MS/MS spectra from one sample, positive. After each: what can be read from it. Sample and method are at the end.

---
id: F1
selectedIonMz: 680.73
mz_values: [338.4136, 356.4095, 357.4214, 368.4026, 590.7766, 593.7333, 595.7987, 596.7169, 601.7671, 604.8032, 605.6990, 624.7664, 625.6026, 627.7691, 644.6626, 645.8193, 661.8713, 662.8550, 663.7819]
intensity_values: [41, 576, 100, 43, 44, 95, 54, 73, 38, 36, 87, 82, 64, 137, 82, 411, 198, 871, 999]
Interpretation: Likely inorganic or metal-containing ion. Confidence 0.65. Retention 4152 s.

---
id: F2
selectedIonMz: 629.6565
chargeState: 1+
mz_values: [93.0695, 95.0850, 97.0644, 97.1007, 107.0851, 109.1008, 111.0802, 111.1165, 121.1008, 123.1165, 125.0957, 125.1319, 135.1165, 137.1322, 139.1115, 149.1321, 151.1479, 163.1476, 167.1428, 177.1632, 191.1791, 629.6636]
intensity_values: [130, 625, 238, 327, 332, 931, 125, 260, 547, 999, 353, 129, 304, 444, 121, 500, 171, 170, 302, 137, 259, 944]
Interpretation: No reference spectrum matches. No formula scored well. By mass alone: 167.1428 C11H19O+, 163.1476 C12H19+, 151.1479 C11H19+, 149.1321 C11H17+, 139.1115 C9H15O+, 137.1322 C10H17+, 135.1165 C10H15+, 125.1319 C9H17+, 123.1165 C9H15+, 121.1008 C9H13+, 111.1165 C8H15+, 111.0802 C7H11O+, 109.1008 C8H13+, 107.0851 C8H11+, 97.1007 C7H13+, 95.0850 C7H11+, 93.0695 C7H9+. Retention 4157 s.

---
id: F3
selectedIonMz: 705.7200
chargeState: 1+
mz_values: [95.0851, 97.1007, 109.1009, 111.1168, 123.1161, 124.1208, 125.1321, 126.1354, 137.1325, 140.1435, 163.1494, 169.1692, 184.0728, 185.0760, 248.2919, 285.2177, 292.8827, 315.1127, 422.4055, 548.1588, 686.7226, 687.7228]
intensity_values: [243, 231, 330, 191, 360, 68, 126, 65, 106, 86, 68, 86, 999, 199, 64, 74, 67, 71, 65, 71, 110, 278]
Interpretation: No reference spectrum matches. No formula scored well. By mass alone: 169.1692 C10H21N2+, 140.1435 C9H18N+, 137.1325 C10H17+, 125.1321 C9H17+, 123.1161 C9H15+, 111.1168 C8H15+, 109.1009 C8H13+, 97.1007 C7H13+, 95.0851 C7H11+. Retention 4158 s.

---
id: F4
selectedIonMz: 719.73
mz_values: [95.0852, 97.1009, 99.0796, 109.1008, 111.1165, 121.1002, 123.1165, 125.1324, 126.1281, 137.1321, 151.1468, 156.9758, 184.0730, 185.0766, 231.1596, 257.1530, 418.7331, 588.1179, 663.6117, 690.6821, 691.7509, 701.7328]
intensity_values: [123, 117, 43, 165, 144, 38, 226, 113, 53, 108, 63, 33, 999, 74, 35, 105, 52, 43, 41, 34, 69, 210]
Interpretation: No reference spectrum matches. No formula scored well. By mass alone: 137.1321 C10H17+, 126.1281 C8H16N+, 125.1324 C9H17+, 123.1165 C9H15+, 111.1165 C8H15+, 109.1008 C8H13+, 97.1009 C7H13+, 95.0852 C7H11+. Retention 4165 s.

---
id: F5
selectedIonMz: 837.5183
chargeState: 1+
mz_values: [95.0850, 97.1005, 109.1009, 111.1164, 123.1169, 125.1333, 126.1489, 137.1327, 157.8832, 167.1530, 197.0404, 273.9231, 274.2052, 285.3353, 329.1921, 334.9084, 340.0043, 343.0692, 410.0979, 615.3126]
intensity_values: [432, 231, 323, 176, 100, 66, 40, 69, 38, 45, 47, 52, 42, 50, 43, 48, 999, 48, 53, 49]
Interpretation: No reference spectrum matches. No formula scored well. By mass alone: 137.1327 C10H17+, 123.1169 C9H15+, 111.1164 C8H15+, 109.1009 C8H13+, 97.1005 C7H13+, 95.0850 C7H11+. Retention 4167 s.

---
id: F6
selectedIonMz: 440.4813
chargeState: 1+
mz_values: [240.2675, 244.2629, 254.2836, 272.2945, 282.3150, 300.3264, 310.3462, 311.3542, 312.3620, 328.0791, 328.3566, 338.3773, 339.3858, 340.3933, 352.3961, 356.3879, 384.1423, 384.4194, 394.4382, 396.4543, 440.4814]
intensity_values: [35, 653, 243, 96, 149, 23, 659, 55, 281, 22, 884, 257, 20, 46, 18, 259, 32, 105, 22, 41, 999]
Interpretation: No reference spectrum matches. No formula scored well. Retention 4179 s.

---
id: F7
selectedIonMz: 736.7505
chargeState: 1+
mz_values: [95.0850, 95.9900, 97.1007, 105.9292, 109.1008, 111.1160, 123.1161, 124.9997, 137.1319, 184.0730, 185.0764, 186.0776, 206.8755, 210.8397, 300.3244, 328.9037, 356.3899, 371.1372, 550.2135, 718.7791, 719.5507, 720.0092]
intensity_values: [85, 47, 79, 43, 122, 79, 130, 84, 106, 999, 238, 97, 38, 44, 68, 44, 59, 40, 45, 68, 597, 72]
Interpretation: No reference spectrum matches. No formula scored well. By mass alone: 137.1319 C10H17+, 123.1161 C9H15+, 111.1160 C8H15+, 109.1008 C8H13+, 97.1007 C7H13+, 95.0850 C7H11+. Retention 4183 s.

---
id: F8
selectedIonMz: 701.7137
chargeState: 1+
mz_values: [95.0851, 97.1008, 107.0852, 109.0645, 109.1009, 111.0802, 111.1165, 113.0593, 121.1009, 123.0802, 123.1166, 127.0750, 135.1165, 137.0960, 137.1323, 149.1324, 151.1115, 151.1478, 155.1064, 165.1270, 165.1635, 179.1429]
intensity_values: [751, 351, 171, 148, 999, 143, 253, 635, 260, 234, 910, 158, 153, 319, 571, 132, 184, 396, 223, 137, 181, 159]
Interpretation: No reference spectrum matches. No formula scored well. By mass alone: 165.1635 C12H21+, 155.1064 C9H15O2+, 151.1478 C11H19+, 151.1115 C10H15O+, 149.1324 C11H17+, 137.1323 C10H17+, 137.0960 C9H13O+, 135.1165 C10H15+, 123.1166 C9H15+, 123.0802 C8H11O+, 121.1009 C9H13+, 111.1165 C8H15+, 111.0802 C7H11O+, 109.1009 C8H13+, 107.0852 C8H11+, 97.1008 C7H13+, 95.0851 C7H11+. Retention 4194 s.

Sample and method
Sample origin: Homo sapiens
Instrument: LTQ Orbitrap Velos
Sample metadata: time: 24 h; extract: MPLEx chloroform phase (lipids); treatment: mock infection; method: lipidomics, positive mode, HSS T3 column, LTQ Orbitrap Velos; material: primary human microvascular endothelial cells
Title: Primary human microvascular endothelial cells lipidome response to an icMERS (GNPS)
Keywords: omics, lipidomics, MERS-CoV
